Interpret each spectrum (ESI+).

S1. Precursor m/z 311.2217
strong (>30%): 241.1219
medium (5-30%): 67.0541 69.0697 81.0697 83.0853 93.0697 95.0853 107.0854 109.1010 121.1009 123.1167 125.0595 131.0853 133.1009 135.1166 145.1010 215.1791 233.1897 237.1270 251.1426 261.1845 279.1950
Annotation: Ion formula C18H31O4+; adduct and structure open. Observed at 616 s.

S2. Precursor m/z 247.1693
strong (>30%): 124.0866 247.1688 [precursor]
medium (5-30%): 67.0540 [C5H7+] 81.0695 [C6H9+] 91.0539 [C7H7+] 93.0696 [C7H9+] 95.0852 [C7H11+] 105.0695 [C8H9+] 107.0852 [C8H11+] 119.0852 [C9H11+] 121.1008 [C9H13+] 131.0852 [C10H11+] 133.1009 [C10H13+] 145.1008 [C11H13+] 159.1165 [C12H15+ loss of C4H8O2] 173.0957 [C12H13O+ loss of C4H10O] 173.1321 [C13H17+ loss of C3H6O2] 187.1114 [C13H15O+ loss of C3H8O] 187.1478 [C14H19+ loss of C2H4O2] 201.1633 [C15H21+ loss of CH2O2] 211.1478 [C16H19+ loss of 2 H2O] 229.1583 [C16H21O+ loss of H2O]
Annotation: Ion formula C16H23O2+; adduct and structure open. Observed at 609 s.

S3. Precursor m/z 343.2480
strong (>30%): 81.0697 [C6H9+] 95.0854 [C7H11+] 109.1011 [C8H13+] 129.0545 [C6H9O3+] 135.1167 [C10H15+] 215.1793 [C16H23+] 233.1898 [C16H25O+] 241.1220 265.2161 [C17H29O2+ loss of C2H6O3] 311.1638
medium (5-30%): 67.0541 [C5H7+] 69.0698 [C5H9+] 83.0853 [C6H11+] 101.0596 [C5H9O2+] 119.0854 [C9H11+] 121.1011 [C9H13+] 123.1167 [C9H15+] 133.1011 [C10H13+] 149.1324 [C11H17+] 151.1117 [C10H15O+] 261.1847 [C17H25O2+ loss of C2H10O3] 269.1533
Annotation: Tentative composition C19H35O5+. The call may need more than this one scan. Observed at 616 s.

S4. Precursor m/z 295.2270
strong (>30%): 235.1688 [C15H23O2+ loss of C3H8O] 263.1638 295.2265 [precursor]
medium (5-30%): 57.0696 [C4H9+] 67.0538 [C5H7+] 69.0694 [C5H9+] 81.0694 [C6H9+] 93.0694 [C7H9+] 95.0850 [C7H11+] 107.0851 [C8H11+] 109.1007 [C8H13+] 119.0850 [C9H11+] 121.1007 [C9H13+] 123.0799 [C8H11O+] 133.1007 [C10H13+] 135.1163 [C10H15+] 147.1163 [C11H15+] 165.0905 [C10H13O2+] 221.1319 235.1476 263.2001 [C17H27O2+ loss of CH4O] 277.2159 [C18H29O2+ loss of H2O]
Annotation: Ion formula C18H31O3+; adduct and structure open. Observed at 613 s.

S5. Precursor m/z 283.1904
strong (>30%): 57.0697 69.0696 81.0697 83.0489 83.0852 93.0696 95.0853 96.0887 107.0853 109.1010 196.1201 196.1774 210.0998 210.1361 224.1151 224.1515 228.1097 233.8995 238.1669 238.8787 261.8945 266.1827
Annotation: Ion formula C16H27O4+; adduct and structure open. Some main peaks are unassigned, so the spectrum may be mixed. Observed at 610 s.

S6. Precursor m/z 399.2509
strong (>30%): 199.0727 [C6H16O5P+] 200.0762 300.1649
medium (5-30%): 83.0853 [C6H11+] 84.0887 98.9839 [H4O4P+] 101.0959 [C6H13O+ from *CCOCCCC] 102.0992 124.9997 [C2H6O4P+] 143.0102 [C2H8O5P+] 271.1536 299.1615 [C12H28O6P+ from *OP(=O)(OCCOCCCC)OCCOCCCC]
weak (<5%): 89.0595 [C4H9O2+] 121.0645 [C8H9O+]
Annotation: Likely Tri(butoxyethyl)phosphate, CCCCOCCOP(=O)(OCCOCCCC)OCCOCCCC (C18H39O7P, [M+H]+). Likely class: Organic phosphoric acids and derivatives. Observed at 611 s.
Chance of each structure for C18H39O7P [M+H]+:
Tri(butoxyethyl)phosphate, CCCCOCCOP(=O)(OCCOCCCC)OCCOCCCC 0.87
tris[2-(2-methylpropoxy)ethyl] phosphate, CC(C)COCCOP(=O)(OCCOCC(C)C)OCCOCC(C)C 0.03
not listed 0.10

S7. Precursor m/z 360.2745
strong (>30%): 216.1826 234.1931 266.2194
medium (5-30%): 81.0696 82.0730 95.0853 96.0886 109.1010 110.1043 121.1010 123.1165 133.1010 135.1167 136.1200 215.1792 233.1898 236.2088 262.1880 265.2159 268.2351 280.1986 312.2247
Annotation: Likely formula C19H34O5 ([M+NH4]+, ion C19H38NO5+). Some main peaks are unassigned, so the spectrum may be mixed. Observed at 616 s.

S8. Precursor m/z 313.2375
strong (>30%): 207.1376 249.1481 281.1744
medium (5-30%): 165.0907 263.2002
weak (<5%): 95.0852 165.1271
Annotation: Ion formula C18H33O4+; adduct and structure open. This scan alone may not settle the call. Some main peaks are unassigned, so the spectrum may be mixed. Observed at 613 s.

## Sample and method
MS platform: Orbitrap Fusion Lumos
Material: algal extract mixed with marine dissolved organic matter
Method: positive mode, MS2, Orbitrap Fusion Lumos
Project: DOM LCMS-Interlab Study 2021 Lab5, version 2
